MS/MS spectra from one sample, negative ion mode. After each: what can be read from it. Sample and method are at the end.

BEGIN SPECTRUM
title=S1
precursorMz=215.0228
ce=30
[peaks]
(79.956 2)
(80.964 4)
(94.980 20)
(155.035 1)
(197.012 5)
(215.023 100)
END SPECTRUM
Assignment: Formula candidates: C5H11O7S- (92% of fragment height). Top candidate: [M-H]- of C5H12O7S. Assuming C5H11O7S-: peaks explained: 197.012 C5H9O6S-, 94.980 CH3O3S-, 80.964 HO3S-. Observed at 489 s.

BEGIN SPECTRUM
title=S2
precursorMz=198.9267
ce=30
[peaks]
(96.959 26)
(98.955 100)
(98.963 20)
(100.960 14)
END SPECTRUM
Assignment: Likely inorganic or metal-containing ion. (p = 0.80). Observed at 594 s.

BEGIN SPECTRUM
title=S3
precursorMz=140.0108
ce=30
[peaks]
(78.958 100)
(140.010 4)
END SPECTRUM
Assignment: Ion formula probably C2H7NO4P-. (p = 0.51). Observed at 553 s.
Candidates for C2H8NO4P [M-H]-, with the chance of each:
  Ethanolamine phosphate, NCCOP(=O)(O)O 0.34
  none of these 0.66
Annotated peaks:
  78.958 O3P-
  140.010 C2H7NO4P- (precursor)

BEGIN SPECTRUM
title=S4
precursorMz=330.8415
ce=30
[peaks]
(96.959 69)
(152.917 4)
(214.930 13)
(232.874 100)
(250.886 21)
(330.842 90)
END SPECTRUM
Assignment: Likely inorganic or metal-containing ion. (p = 0.80). Observed at 594 s.

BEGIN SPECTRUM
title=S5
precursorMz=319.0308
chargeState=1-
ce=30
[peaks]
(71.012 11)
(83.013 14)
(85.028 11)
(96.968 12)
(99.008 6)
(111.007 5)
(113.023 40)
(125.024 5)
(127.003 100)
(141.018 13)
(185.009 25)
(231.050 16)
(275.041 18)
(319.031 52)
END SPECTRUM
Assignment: By mass alone: 127.003 C5H3O4-, 113.023 C5H5O3-, 111.007 C5H3O3-, 99.008 C4H3O3-, 71.012 C3H3O2-. Often a marker: 113.023 (hexuronic acid or hexose fragment); isomers are possible. Formula candidates: C12H15O6S2- (95% of fragment height); C12H7N4O7- (95% of fragment height). Observed at 583 s.

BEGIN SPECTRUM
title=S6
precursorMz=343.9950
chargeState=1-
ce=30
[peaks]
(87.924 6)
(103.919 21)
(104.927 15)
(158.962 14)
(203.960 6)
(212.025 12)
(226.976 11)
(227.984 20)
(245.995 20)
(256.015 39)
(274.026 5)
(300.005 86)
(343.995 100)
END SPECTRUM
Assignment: Not annotated. Observed at 509 s.

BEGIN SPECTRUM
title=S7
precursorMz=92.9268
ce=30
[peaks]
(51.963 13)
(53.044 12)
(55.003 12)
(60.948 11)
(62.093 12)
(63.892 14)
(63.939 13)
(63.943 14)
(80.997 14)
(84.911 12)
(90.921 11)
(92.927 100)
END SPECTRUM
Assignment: Likely inorganic or metal-containing ion. (p = 0.65). Observed at 896 s.

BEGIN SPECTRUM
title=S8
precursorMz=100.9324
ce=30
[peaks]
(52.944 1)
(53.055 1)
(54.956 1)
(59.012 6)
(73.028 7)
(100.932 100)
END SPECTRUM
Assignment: Unassigned. Observed at 882 s.

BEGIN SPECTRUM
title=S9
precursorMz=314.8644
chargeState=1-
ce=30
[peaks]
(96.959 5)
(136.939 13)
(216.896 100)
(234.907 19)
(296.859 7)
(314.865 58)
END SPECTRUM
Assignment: Likely inorganic or metal-containing ion. (p = 0.80). Observed at 598 s.

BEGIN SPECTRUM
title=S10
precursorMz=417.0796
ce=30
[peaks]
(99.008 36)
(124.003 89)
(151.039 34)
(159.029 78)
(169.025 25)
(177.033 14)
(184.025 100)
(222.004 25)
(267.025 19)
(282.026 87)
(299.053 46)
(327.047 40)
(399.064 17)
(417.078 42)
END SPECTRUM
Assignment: Mass differences fit H2O to 399.064. By mass alone: 99.008 C4H3O3-. Observed at 480 s.

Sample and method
Organism or sample type: Arabidopsis thaliana
MS platform: Thermo Q Exactive HF hybrid Orbitrap
Preparation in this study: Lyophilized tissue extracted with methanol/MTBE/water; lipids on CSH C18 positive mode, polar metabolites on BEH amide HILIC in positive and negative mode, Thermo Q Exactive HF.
Material: plant tissue
Method: HILIC amide, negative mode
Dataset: Arabidopsis Nit1 knockout metabolomics
